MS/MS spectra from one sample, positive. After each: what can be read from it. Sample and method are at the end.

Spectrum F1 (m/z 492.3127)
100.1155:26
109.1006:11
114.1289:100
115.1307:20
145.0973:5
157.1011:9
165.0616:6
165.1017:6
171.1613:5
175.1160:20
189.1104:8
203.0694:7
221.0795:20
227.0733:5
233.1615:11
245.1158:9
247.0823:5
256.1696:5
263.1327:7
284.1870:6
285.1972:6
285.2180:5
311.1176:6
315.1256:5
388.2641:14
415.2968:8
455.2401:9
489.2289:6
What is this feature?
Fragments with one fitting formula: 157.1011 C12H13+, 145.0973 C6H13N2O2+, 109.1006 C8H13+. Formula: undetermined. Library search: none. Retention time: 4.2 min.

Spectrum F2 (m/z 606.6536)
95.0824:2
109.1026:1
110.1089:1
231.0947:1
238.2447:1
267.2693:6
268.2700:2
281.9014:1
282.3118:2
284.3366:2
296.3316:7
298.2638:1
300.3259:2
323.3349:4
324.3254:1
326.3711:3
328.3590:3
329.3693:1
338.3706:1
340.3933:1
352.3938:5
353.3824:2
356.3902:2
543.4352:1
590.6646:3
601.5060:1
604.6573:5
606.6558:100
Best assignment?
Candidate ion formulas, none certain: C41H84NO+ (score 0.25, explains 44%). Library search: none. Retention time: 12.1 min.

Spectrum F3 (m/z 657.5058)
95.0504:26
211.2059:4 "C14H27O+"
379.2833:99
380.2871:28
407.3145:100
408.3166:28
523.4692:9 "C31H64NaO4+"
545.4505:7
657.5049:77 "C39H70NaO6+ precursor"
What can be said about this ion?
Tentative composition C39H70NaO6+. Retention time: 11.7 min.

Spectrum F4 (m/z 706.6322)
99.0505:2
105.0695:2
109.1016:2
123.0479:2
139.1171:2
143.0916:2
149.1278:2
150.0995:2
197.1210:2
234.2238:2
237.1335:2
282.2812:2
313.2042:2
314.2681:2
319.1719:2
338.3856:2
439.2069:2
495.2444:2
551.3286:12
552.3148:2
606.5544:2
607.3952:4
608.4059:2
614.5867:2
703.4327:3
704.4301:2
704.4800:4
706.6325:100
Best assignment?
Ion formula C42H85NNaO5+; adduct and structure open. Another ion of the same compound would help confirm this. Retention time: 9.2 min.

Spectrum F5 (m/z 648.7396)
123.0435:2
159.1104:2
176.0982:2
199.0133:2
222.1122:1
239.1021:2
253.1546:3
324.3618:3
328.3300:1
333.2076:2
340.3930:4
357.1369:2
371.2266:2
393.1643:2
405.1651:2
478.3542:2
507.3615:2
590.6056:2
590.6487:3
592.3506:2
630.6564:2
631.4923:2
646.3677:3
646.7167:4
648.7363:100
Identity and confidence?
Tentative composition C45H94N+. A better scan would help confirm this. Retention time: 9.0 min.

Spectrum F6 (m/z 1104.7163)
261.0451:5 "C6H13O11+"
264.2770:7
265.2589:5
270.2214:4 "C19H28N+"
300.2874:5
646.6182:4
664.6180:9
680.6553:8 "C43H86NO4+"
682.6340:100 "C42H84NO5+"
683.6336:57
684.6443:12 "C42H87NO3P+"
What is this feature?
[M+H]+ of C54H106NO19P; a weak lead is MIPC-D (C24), CCCCCCCCCCCCCCCCCCCCCC(O)C(O)C(=O)NC(COP(=O)(O)OC1C(O)C(O)C(O)C(O)C1OC1OC(CO)C(O)C(O)C1O)C(O)C(O)CCCCCCCCCCCCCC or something close to it. (p = 0.52). Retention time: 7.6 min.
Chance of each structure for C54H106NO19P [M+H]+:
  MIPC-D (C24), CCCCCCCCCCCCCCCCCCCCCC(O)C(O)C(=O)NC(COP(=O)(O)OC1C(O)C(O)C(O)C(O)C1OC1OC(CO)C(O)C(O)C1O)C(O)C(O)CCCCCCCCCCCCCC (0.16)
  other (0.84)

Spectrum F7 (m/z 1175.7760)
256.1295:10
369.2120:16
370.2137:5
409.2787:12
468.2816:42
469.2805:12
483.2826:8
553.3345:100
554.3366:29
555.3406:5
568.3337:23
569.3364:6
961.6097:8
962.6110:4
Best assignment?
Tentative composition C58H103N12O13+. Much of the strong signal is not assigned to this ion. Retention time: 6.2 min.

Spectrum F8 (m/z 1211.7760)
136.0771:5
146.9913:3
169.0980:4 "C8H13N2O2+"
240.1019:6 "C15H14NO2+"
242.1768:3 "C13H24NO3+"
257.1198:6
272.0793:3
283.0984:3
299.1606:4
341.2285:3
353.1589:3
353.2167:10
354.1656:3
355.2366:3
370.1957:4
398.1928:3
455.2511:27
456.2586:4
470.2701:3
471.2646:3
528.2741:3
567.2881:3
582.3671:3
807.4457:4
886.4622:4
918.1047:3
1018.2159:3
1211.7761:100 "C59H104N12NaO13+ precursor"
Which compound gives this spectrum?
Tentative composition C59H104N12NaO13+. Another ion of the same compound would help confirm this. (p = 0.71). Retention time: 6.4 min.

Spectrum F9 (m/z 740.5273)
97.1074:10
118.1229:14 "C6H16NO+"
157.1361:8
184.1323:9
201.1629:6
216.1842:8
223.1431:6
231.2084:9 "C12H27N2O2+"
248.1441:6 "C18H18N+"
255.1698:50 "C13H23N2O3+"
256.1646:18
288.2369:9
340.2560:50 "C13H34N5O5+"
341.2615:20
355.2252:6
368.2536:100
369.2198:6
369.2558:21
453.3070:98 "C23H41N4O5+"
454.3062:26 "C24H42N2O6+•"
455.3205:7 "C18H43N6O7+"
510.3227:27 "C20H44N7O8+"
511.2805:7
511.3308:28
622.0318:6
623.4125:6 "C31H55N6O7+"
738.4116:20
738.9452:6
What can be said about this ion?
C37H70N7O8+; most likely C37H69N7O8 as [M+H]+. No structure assigned. Likely class: Polypeptides. (p = 0.87). Retention time: 5.9 min.

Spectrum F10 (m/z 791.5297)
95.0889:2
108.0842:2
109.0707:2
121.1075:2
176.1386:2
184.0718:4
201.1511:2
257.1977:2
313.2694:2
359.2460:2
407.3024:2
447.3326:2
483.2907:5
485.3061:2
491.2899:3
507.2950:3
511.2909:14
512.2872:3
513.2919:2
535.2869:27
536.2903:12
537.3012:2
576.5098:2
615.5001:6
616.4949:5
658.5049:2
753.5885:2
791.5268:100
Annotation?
Mass differences fit C6H8O6 to 615.5001. Formula: undetermined. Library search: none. Retention time: 9.5 min.

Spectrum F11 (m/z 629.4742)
95.0511:14
351.2539:6 "C21H35O4+"
379.2828:100
380.2881:25
407.3165:4 "C25H43O4+"
495.4428:4 "C31H59O4+"
629.4731:35 "C37H66NaO6+ precursor"
What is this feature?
Tentative composition C37H66NaO6+. Retention time: 10.9 min.

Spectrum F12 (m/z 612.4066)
183.1495:46 "C10H19N2O+"
184.1485:13
201.1610:23 "C10H21N2O2+"
202.1587:7 "C14H20N+"
211.1437:100 "C11H19N2O2+"
212.1474:15
214.1193:9 "C9H16N3O3+"
215.1371:7
223.1400:6 "C7H19N4O4+"
237.1576:14
282.1774:7 "C9H24N5O5+"
296.1960:78
297.1998:10
299.1707:7
299.2098:5
310.2143:6
317.2101:4
323.2476:6 "C22H31N2+"
324.2292:57 "C17H30N3O3+"
325.2291:25 "C21H29N2O+"
326.2298:4
381.2508:36 "C19H33N4O4+"
409.2780:19 "C16H37N6O6+"
410.2849:12
509.3082:8 "C24H41N6O6+"
610.3709:18
610.8680:21
612.4067:10 "C29H54N7O7+ precursor"
Annotation?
Tentative composition C29H54N7O7+. A better scan would help confirm this. (p = 0.67). Retention time: 6.2 min.

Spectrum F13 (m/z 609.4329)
183.1498:40 "C10H19N2O+"
184.1530:7
197.1305:6
201.1590:22
202.1632:5
211.1439:100 "C11H19N2O2+"
212.1455:10
310.2155:9
324.2267:88
325.2299:21
409.2810:27 "C21H37N4O4+"
410.2847:7
What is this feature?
C31H57N6O6+; most likely C31H56N6O6 as [M+H]+. No structure assigned. (p = 0.82). Retention time: 5.9 min.
Chance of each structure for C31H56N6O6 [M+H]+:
  CCC(C)C(NC(=O)C1CCCN1)C(=O)NC(CC(C)C)C(=O)NC(C)(C)C(=O)N1CCCC1C(=O)NC(CO)C(C)C (0.13)
  other (0.87)

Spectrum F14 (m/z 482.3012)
110.0723:9 "C5H8N3+"
151.0361:5
173.1000:4
195.0303:5
216.0455:4
247.0752:4 "C17H11O2+"
259.0199:5
321.1533:5
342.1222:4
375.1792:5
375.2081:6
379.1775:5
379.2112:8
388.2324:5
393.2192:17 "C24H29N2O3+ (C4H11NO lost)"
394.2242:4
419.2227:6
423.2674:6 "C26H35N2O3+ (C2H5NO lost)"
427.2094:4
431.2321:5
433.0194:4
433.2458:94
434.2585:16 "C27H34N2O3+•"
435.2388:7
451.2594:100 "C27H35N2O4+ (CH5N lost)"
452.2560:20 "C26H34N3O4+ (C2H6 lost)"
457.1424:4
482.2992:38 "C28H40N3O4+ precursor"
What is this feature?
Tentative composition C28H40N3O4+. (p = 0.58). Retention time: 4.0 min.
Chance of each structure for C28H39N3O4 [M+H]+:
  Citrinadin B, CNC12CN3C(C)CCCC3CC1(O)C(C)(C)C1(C2)C(=O)Nc2c(C(=O)C3OC3(C)C)cccc21 (0.33)
  other (0.67)

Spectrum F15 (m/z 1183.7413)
101.0739:6
136.0776:2
157.0964:2
217.1307:2
223.0929:2
240.1238:2
257.1186:4
271.1792:2 "C15H24N2NaO+"
292.1619:1
297.1996:1 "C8H25N8O4+"
352.1982:2
368.1611:2
370.2251:3
371.2151:1
376.1819:1
376.2166:1
387.1701:2
422.2328:2
446.2398:1
487.2316:2
495.2980:2
554.3356:2
590.2737:1
655.3895:2
716.3682:1
776.5101:2
1166.2150:1
1183.7469:100 "C57H100N12NaO13+ precursor"
What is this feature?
Ion formula C57H100N12NaO13+; adduct and structure open. Another ion of the same compound would help confirm this. (p = 0.90). Retention time: 6.0 min.

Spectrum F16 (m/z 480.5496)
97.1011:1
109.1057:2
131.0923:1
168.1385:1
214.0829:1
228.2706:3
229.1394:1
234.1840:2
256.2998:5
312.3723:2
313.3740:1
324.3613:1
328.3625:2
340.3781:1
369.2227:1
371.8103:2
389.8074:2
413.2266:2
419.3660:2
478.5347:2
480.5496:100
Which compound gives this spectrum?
Tentative composition C33H70N+. Retention time: 8.0 min.

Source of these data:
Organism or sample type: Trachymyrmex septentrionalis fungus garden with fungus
Instrument: maXis
Extract: dichloromethane-methanol 2:1
Method: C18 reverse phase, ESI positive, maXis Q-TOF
Strain: JKS1884
Material: fungus garden
Title: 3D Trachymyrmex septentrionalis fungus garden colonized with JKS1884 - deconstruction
